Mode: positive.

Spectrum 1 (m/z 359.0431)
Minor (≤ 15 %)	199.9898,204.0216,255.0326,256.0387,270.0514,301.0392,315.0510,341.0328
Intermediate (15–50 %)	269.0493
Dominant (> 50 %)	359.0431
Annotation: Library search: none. Ranked ion formulas (unconfirmed): C17H12ClN2O5+, score 0.24. Precursor loses H2O to 341.0328, CO2 to 315.0510. Retention time: 0.3 min.

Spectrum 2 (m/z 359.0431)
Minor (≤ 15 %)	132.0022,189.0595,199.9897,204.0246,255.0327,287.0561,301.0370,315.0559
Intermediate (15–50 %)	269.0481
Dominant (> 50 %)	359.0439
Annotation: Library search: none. Ranked ion formulas (unconfirmed): C15H11N4O5S+, score 0.30. Precursor loses CO2 to 315.0559. Retention time: 0.3 min.

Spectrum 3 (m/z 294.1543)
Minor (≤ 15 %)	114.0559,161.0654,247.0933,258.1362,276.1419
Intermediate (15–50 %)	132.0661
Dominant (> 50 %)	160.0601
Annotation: Likely formula C12H23NO7 ([M+H]+, ion C12H24NO7+). Likely class: Carboxylic acids and derivatives. Retention time: 0.4 min.

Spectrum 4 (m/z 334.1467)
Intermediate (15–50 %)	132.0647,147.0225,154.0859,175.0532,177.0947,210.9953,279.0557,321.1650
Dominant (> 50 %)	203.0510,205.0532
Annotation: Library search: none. Formula: undetermined. Precursor loses C6H12O6 to 154.0859. By mass alone: 132.0647 C5H10NO3+. Retention time: 0.4 min.

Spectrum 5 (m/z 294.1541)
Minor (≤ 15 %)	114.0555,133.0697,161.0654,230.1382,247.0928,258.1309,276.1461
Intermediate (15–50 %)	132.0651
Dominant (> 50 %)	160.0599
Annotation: Likely formula C12H23NO7 ([M+H]+, ion C12H24NO7+). Likely class: Carboxylic acids and derivatives. Retention time: 0.4 min.

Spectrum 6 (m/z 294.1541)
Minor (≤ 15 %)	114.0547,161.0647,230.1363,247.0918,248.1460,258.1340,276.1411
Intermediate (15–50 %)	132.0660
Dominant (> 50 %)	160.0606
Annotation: Likely formula C12H23NO7 ([M+H]+, ion C12H24NO7+). Likely class: Carboxylic acids and derivatives. Retention time: 0.4 min.

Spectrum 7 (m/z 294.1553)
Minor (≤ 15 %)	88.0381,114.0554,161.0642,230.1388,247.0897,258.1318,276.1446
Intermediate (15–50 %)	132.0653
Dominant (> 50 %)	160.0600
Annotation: Likely formula C12H23NO7 ([M+H]+, ion C12H24NO7+). Likely class: Carboxylic acids and derivatives. Retention time: 0.5 min.

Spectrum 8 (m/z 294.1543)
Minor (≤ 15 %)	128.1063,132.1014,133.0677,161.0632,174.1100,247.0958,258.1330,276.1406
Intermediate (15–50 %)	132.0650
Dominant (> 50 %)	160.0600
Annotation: Likely formula C12H23NO7 ([M+H]+, ion C12H24NO7+). Likely class: Carboxylic acids and derivatives. Retention time: 0.6 min.

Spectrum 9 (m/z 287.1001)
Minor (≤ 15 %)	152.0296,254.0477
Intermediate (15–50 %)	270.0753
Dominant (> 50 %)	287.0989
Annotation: [M+Na]+ of C13H16N2O4; a weak lead is Phenylacetylglutamine, NC(=O)CCC(NC(=O)Cc1ccccc1)C(=O)O or something close to it. Likely class: Carboxylic acids and derivatives. A better scan would help confirm this. Retention time: 2.2 min.
Chance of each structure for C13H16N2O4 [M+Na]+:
Phenylacetylglutamine, NC(=O)CCC(NC(=O)Cc1ccccc1)C(=O)O, p=40%
Phenylacetylisoglutamine, NC(=O)C(CCC(=O)O)NC(=O)Cc1ccccc1, p=10%
something else, p=50%

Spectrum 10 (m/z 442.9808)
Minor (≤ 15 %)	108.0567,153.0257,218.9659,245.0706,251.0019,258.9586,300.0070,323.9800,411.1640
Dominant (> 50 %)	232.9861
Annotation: Likely inorganic or metal-containing ion. A better scan would help confirm this. Retention time: 2.3 min.

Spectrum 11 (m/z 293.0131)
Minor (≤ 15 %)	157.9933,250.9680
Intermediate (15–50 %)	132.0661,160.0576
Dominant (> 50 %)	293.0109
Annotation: Ion formula C9H10N4NaO2S2+; adduct and structure open. This ion alone may not settle the call. Retention time: 2.5 min.

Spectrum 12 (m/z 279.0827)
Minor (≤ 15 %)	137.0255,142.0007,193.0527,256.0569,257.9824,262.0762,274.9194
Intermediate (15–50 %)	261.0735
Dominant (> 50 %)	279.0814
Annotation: Tentative composition C12H16NaO6+. A better scan would help confirm this. Retention time: 2.7 min.

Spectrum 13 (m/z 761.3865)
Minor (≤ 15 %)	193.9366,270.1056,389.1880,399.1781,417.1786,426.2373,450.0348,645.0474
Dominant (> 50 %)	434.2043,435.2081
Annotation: Tentative composition C38H54N6NaO9+. Retention time: 2.8 min.

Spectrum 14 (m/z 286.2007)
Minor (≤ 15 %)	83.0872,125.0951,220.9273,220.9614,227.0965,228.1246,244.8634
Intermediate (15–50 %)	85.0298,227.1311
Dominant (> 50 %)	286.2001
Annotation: Ion formula C15H28NO4+; adduct and structure open. Retention time: 2.9 min.

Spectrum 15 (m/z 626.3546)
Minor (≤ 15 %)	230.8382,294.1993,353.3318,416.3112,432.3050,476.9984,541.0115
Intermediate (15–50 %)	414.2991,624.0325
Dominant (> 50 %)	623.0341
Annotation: Likely formula C32H51NO11 ([M+H]+, ion C32H52NO11+). Some main peaks are unassigned, so the spectrum may be mixed. Retention time: 3.2 min.

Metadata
Organism or sample type: Homo sapiens
Instrument: maXis
Dataset: DrugMetabolism
MassIVE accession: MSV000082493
